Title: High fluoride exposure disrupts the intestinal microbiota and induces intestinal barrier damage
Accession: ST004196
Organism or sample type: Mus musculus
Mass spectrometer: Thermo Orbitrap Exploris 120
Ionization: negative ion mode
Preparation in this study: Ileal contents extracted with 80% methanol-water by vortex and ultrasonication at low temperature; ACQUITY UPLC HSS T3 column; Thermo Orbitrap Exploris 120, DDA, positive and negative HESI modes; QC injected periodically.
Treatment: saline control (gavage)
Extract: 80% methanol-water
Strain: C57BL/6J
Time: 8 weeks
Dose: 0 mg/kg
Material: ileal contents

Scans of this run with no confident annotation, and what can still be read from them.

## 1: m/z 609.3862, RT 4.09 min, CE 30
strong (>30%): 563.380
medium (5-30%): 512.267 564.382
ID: Ion formula probably C31H53N4O8-.
Peak assignments: 563.380 C30H51N4O6- (CH2O2 lost)

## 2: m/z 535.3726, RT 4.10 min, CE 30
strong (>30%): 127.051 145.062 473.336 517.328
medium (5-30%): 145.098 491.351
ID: Likely Lys-CA, CC(CCC(=O)NC(CCCCN)C(=O)O)C1CCC2C3C(O)CC4CC(O)CCC4(C)C3CC(O)C12C or a close isomer (C30H52N2O6, [M-H]-). A better scan would help confirm this. The spectrum may be mixed.
Peak assignments: 127.051 C5H7N2O2-; 145.062 C5H9N2O3-; 145.098 C6H13N2O2-; 473.336 C28H45N2O4- (C2H6O2 lost)

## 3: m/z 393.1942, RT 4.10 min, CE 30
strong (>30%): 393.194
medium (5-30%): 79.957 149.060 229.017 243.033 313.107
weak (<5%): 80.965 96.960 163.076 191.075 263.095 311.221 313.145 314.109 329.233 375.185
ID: The ion is C18H33O7S-. A better scan would help confirm this. The spectrum may be mixed.

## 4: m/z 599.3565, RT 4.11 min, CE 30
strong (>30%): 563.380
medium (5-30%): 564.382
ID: Ion formula probably C30H52ClN4O6-.
Peak assignments: 563.380 C30H51N4O6- (HCl lost)

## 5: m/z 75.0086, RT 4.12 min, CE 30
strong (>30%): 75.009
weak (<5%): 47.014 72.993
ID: The ion is C2H3O3-. A better scan would help confirm this.

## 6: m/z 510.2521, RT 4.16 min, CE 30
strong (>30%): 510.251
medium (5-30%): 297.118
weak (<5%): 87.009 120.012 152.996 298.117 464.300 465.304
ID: Ion formula probably C26H40NO7S-. Another ion of the same compound would help confirm this.

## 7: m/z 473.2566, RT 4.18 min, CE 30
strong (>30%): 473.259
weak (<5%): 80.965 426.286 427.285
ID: Ion formula probably C24H41O7S-. A better scan would help confirm this.

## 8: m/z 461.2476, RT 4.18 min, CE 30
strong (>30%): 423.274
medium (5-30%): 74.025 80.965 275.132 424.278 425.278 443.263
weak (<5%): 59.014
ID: C24H40ClO6-; most likely C24H40O6 as [M+Cl]-. No structure assigned. Likely class: Steroids and steroid derivatives. What was isolated is the M+2 isotope of that ion.

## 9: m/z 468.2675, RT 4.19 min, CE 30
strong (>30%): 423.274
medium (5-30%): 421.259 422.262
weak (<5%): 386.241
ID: The ion is C25H39O8-. What was isolated is the M+1 isotope of that ion.

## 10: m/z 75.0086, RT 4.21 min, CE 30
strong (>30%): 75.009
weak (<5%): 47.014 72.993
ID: Ion formula probably C2H3O3-. Possibly formed in the source.

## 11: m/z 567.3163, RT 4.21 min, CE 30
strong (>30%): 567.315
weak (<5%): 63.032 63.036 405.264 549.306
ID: Ion formula probably C30H47O10-. A better scan would help confirm this.

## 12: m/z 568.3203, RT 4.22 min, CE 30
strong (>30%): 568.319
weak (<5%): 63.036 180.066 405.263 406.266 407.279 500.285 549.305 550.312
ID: Ion formula probably C30H47O10-. What was isolated is the M+1 isotope of that ion.

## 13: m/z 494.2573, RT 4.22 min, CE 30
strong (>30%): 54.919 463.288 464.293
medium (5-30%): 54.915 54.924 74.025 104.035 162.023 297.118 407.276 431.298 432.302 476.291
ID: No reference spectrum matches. No formula scored well.

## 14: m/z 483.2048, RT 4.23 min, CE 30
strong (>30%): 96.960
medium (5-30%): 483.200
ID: Ion formula probably C24H35O8S-.
Peak assignments: 96.960 HO4S-; 483.200 C24H35O8S- (precursor)

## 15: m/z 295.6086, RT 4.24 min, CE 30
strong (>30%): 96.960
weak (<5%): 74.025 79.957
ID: Likely inorganic or metal-containing ion.

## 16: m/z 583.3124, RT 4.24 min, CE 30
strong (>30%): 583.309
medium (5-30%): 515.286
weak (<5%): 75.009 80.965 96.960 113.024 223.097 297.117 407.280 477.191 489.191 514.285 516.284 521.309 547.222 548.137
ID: The ion is C30H47O11-. A better scan would help confirm this.

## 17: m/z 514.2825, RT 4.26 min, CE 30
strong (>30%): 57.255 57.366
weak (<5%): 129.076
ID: Ion formula probably C26H44NO7S-. A better scan would help confirm this. Much of the strong signal is not assigned to this ion.

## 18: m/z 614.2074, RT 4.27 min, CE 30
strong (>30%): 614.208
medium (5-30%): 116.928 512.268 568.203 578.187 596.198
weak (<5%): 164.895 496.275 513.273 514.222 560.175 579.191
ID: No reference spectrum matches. No formula scored well. Precursor loses H2O to 596.198, 2 H2O to 578.187, CH2O2 to 568.203.

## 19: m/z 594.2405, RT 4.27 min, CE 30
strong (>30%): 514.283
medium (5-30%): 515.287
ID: C26H44NO10S2-; most likely C26H45NO10S2 as [M-H]-. No structure assigned. Likely class: Steroids and steroid derivatives.
Structure candidates for C26H45NO10S2 [M-H]-, most likely first: 0.12 CC(CCC(=O)NCCS(=O)(=O)O)C1CCC2C3C(OS(=O)(=O)O)CC4CC(O)CCC4(C)C3CC(O)C12C; 0.10 CC(CCC(=O)NCCS(=O)(=O)O)C1CCC2C3C(OS(=O)(=O)O)C(O)C4CC(O)CCC4(C)C3CCC12C; 0.10 3-Sulfocholyltaurine, CC(CCC(=O)NCCS(=O)(=O)O)C1CCC2C3C(O)CC4CC(OS(=O)(=O)O)CCC4(C)C3CC(O)C12C; 0.68 something else
Peak assignments: 514.283 C26H44NO7S- (SO3 lost)

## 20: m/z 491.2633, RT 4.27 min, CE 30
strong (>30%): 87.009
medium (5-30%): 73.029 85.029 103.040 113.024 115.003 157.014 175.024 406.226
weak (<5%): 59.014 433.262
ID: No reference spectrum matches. Formula candidates: C27H39O8- (84% of fragment height). Top candidate: [M-H]- of C27H40O8. Assuming C27H39O8-: main product ions: 175.024 C6H7O6-, 157.014 C6H5O5-, 115.003 C4H3O4-, 113.024 C5H5O3-, 103.040 C4H7O3-, 87.009 C3H3O3-, 85.029 C4H5O2-, 73.029 C3H5O2-, 59.014 C2H3O2-.

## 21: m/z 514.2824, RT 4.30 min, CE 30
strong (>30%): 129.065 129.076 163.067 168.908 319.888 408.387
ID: Ion formula probably C26H44NO7S-. A better scan would help confirm this.

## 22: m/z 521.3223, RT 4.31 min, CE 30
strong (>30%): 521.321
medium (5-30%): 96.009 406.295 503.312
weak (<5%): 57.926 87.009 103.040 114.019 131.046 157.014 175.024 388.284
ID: Likely Asn-CA, CC(CCC(=O)NC(CC(N)=O)C(=O)O)C1CCC2C3C(O)CC4CC(O)CCC4(C)C3CC(O)C12C or a close isomer (C28H46N2O7, [M-H]-). Likely class: Steroids and steroid derivatives.
Peak assignments: 87.009 C3H3O3-; 96.009 C4H2NO2-; 103.040 C4H7O3-; 114.019 C4H4NO3-; 131.046 C4H7N2O3-; 157.014 C6H5O5-; 175.024 C6H7O6-; 406.295 C24H40NO4- (C4H5NO3 lost); 503.312 C28H43N2O6- (H2O lost); 521.321 C28H45N2O7- (precursor)
